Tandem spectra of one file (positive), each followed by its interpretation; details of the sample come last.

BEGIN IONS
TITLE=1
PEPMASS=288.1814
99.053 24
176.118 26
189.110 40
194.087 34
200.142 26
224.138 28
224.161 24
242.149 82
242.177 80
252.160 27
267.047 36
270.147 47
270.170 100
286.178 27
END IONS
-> Precursor loses H2O to 270.170, 2 H2O to 252.160, CH2O2 to 242.177. Formula candidates: C14H26NO5+, score 0.73. The first would be C14H25NO5 as [M+H]+. If C14H26NO5+: peaks explained: 270.170 C14H24NO4+, 252.160 C14H22NO3+, 242.177 C13H24NO3+. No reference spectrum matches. Retention 206 s.

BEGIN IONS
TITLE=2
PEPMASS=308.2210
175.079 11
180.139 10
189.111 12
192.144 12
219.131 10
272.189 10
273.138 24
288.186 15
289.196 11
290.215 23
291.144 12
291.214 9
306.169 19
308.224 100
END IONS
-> Tentative composition C18H30NO3+. A better scan would help confirm this. Retention 208 s.

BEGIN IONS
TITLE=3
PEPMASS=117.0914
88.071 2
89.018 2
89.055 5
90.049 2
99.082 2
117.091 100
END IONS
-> Tentative composition C6H13O2+. Retention 205 s.

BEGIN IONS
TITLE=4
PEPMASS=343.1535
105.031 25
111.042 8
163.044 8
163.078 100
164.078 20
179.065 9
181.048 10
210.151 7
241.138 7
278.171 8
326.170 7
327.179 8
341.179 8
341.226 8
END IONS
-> The ion is C20H23O5+. Much of the strong signal is not assigned to this ion. Retention 206 s.

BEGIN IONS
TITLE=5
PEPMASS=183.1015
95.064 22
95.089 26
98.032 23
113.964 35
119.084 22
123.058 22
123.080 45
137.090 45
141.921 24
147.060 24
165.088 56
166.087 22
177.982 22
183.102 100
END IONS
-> The ion is C10H15O3+. A better scan would help confirm this. Much of the strong signal is not assigned to this ion. Retention 204 s.

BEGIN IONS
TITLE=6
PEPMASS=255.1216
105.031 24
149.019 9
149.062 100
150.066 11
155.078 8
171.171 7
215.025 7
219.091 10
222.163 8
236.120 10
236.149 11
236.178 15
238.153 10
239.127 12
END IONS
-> Tentative composition C13H19O5+. A better scan would help confirm this. Much of the strong signal is not assigned to this ion. Retention 207 s.

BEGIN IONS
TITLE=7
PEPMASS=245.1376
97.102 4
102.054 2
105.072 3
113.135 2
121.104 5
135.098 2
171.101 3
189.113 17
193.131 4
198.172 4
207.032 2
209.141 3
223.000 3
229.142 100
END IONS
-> Tentative composition C12H21O5+. A better scan would help confirm this. Retention 209 s.

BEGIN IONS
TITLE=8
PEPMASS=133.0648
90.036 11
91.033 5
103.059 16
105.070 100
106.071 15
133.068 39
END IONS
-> The ion is C9H9O+. A better scan would help confirm this. Confidence 0.98. Retention 209 s.
Peaks:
  105.070 C8H9+ loss of CO

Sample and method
Organism: Homo sapiens
MS platform: maXis
Run details: clinical group: deceased; extract: 80% methanol; treatment: decomposition of donor body outdoors; method: reverse phase C18, positive ESI, maXis II; material: skin swab
Data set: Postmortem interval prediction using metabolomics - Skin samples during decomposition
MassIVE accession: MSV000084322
